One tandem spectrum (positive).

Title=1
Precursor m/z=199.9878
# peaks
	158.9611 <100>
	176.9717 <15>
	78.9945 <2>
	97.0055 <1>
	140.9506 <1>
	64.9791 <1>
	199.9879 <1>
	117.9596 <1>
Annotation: Ion formula probably C3H8NO5P2+. Eluted at 13.8 min. Collision energy 40.

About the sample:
Instrument: Thermo Q Exactive HF-X Orbitrap
Preparation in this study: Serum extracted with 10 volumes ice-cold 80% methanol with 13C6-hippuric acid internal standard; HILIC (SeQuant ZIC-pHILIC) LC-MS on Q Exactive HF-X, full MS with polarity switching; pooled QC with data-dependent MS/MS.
Run type: pooled QC
Method: positive ion data-dependent MS/MS
Sample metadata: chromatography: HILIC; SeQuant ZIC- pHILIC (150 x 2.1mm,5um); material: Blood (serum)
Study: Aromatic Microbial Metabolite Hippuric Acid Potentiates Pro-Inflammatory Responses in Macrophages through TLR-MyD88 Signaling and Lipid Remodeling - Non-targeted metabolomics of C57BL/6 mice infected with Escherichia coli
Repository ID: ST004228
